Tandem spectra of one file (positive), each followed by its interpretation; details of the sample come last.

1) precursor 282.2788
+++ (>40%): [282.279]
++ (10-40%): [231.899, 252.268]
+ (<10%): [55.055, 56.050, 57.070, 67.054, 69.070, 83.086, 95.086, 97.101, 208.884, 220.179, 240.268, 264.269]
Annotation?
Ion formula C18H36NO+; adduct and structure open. It comes off at 346 s.
Annotated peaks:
282.279 C18H36NO+ (precursor)
264.269 C18H34N+ (loss of H2O)
252.268 C17H34N+ (loss of CH2O)
97.101 C7H13+
95.086 C7H11+
83.086 C6H11+
69.070 C5H9+
67.054 C5H7+
57.070 C4H9+
56.050 C3H6N+
55.055 C4H7+

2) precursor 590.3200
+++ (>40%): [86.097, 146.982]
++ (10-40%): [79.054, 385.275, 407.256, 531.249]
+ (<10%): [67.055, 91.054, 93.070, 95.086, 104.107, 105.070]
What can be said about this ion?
Tentatively the lipid LPC 22:6 (C30H50NO7P, [M+Na]+). It comes off at 350 s.
Annotated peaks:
531.249 C27H41NaO7P+ (loss of C3H9N)
385.275 C25H37O3+
146.982 C2H5NaO4P+
105.070 C8H9+
104.107 C5H14NO+
95.086 C7H11+
93.070 C7H9+
91.054 C7H7+
86.097 C5H12N+
79.054 C6H7+
67.055 C5H7+

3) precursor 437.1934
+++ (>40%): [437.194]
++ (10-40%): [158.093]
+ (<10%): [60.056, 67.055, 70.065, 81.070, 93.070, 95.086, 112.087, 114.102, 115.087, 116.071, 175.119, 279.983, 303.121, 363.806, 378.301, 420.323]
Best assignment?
By mass alone: 158.093 C6H12N3O2+, 116.071 C5H10NO2+, 115.087 C5H11N2O+, 114.102 C5H12N3+, 112.087 C5H10N3+, 95.086 C7H11+, 93.070 C7H9+, 81.070 C6H9+, 70.065 C4H8N+, 67.055 C5H7+. Ranked ion formulas (unconfirmed): C22H25N6O4+ 0.20. It comes off at 350 s.

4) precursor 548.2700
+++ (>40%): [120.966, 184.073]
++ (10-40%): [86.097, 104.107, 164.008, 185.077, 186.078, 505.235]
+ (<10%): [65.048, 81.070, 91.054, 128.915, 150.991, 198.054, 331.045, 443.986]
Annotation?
By mass alone: 104.107 C5H14NO+, 91.054 C7H7+, 86.097 C5H12N+, 81.070 C6H9+. It comes off at 351 s.

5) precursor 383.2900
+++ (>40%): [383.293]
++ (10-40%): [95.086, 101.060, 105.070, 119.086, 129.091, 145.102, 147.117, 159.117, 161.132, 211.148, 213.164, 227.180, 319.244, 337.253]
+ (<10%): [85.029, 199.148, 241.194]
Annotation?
By mass alone: 161.132 C12H17+, 159.117 C12H15+, 147.117 C11H15+, 145.102 C11H13+, 119.086 C9H11+, 105.070 C8H9+, 101.060 C5H9O2+, 95.086 C7H11+, 85.029 C4H5O2+. Ranked ion formulas (unconfirmed): C21H39N2O4+ 0.16. It comes off at 353 s.

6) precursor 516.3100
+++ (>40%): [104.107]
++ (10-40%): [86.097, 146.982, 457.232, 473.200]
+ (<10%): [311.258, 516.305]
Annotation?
By mass alone: 104.107 C5H14NO+, 86.097 C5H12N+. It comes off at 354 s.

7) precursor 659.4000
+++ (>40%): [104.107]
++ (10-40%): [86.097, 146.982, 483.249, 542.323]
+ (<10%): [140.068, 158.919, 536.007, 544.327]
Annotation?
By mass alone: 104.107 C5H14NO+, 86.097 C5H12N+. It comes off at 354 s.

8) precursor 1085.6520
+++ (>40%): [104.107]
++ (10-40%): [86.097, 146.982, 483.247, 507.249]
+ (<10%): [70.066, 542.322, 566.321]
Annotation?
Ion formula probably C54H100N2NaO14P2+. It comes off at 355 s.
Annotated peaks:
146.982 C2H5NaO4P+
104.107 C5H14NO+
86.097 C5H12N+
70.066 C4H8N+

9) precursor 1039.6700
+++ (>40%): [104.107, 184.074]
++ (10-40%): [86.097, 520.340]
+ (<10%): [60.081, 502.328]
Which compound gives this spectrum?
Ion formula probably C52H101N2O14P2+. It comes off at 356 s.
Annotated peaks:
502.328 C26H49NO6P+
184.074 C5H15NO4P+
104.107 C5H14NO+
86.097 C5H12N+
60.081 C3H10N+

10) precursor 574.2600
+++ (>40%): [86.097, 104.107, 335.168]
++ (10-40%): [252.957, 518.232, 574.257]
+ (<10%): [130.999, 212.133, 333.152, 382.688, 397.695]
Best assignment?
Ranked ion formulas (unconfirmed): C27H45NO8PS+ 0.85. Top candidate: [M+H]+ of C27H44NO8PS. Under C27H45NO8PS+: assigned ions: 518.232 C24H41NO7PS+, 335.168 C19H27O3S+, 333.152 C19H25O3S+, 252.957 C6H6O7PS+, 104.107 C5H14NO+, 86.097 C5H12N+. It comes off at 356 s.

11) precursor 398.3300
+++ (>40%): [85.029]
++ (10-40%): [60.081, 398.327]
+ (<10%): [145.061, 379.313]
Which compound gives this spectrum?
By mass alone: 145.061 C5H9N2O3+, 85.029 C4H5O2+, 60.081 C3H10N+. It comes off at 360 s.

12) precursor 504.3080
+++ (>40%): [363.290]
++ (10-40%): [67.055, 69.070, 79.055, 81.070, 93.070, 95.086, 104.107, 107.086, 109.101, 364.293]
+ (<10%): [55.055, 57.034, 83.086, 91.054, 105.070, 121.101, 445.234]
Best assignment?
Probably LPE 20:3, C25H46NO7P, as [M+H]+. It comes off at 361 s.
Annotated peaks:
363.290 C23H39O3+
121.101 C9H13+
109.101 C8H13+
107.086 C8H11+
105.070 C8H9+
104.107 C5H14NO+
95.086 C7H11+
93.070 C7H9+
91.054 C7H7+
83.086 C6H11+
81.070 C6H9+
79.055 C6H7+
69.070 C5H9+
67.055 C5H7+
57.034 C3H5O+
55.055 C4H7+

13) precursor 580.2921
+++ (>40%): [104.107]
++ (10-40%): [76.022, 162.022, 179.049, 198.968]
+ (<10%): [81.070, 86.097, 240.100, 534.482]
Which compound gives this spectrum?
By mass alone: 104.107 C5H14NO+, 86.097 C5H12N+, 81.070 C6H9+. It comes off at 362 s.

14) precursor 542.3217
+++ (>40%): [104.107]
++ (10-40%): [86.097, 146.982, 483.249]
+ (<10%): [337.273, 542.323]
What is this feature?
C26H50NNaO7P+; most likely C26H50NO7P as [M+Na]+. No structure assigned. It comes off at 362 s.
Annotated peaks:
542.323 C26H50NNaO7P+ (precursor)
483.249 C23H41NaO7P+ (loss of C3H9N)
337.273 C21H37O3+
146.982 C2H5NaO4P+
104.107 C5H14NO+
86.097 C5H12N+

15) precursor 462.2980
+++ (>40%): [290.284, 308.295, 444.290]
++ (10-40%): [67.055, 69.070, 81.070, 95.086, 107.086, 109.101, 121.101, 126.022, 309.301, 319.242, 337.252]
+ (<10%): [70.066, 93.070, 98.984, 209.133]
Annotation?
Ion formula probably C23H45NO6P+. Likely class: Glycerophospholipids. It comes off at 362 s.
Annotated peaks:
308.295 C20H38NO+
290.284 C20H36N+
209.133 C16H17+
121.101 C9H13+
109.101 C8H13+
107.086 C8H11+
98.984 H4O4P+
95.086 C7H11+
93.070 C7H9+
81.070 C6H9+
70.066 C4H8N+
69.070 C5H9+
67.055 C5H7+

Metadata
Organism: Mus musculus
Mass spectrometer: Q Exactive
Sample metadata: material: ileum; method: reverse phase C18, positive ESI, Q Exactive; extract: methanol-water (1:1)
Dataset: ABX 3D Mouse Plates 1-16
Keywords: 3DMouse
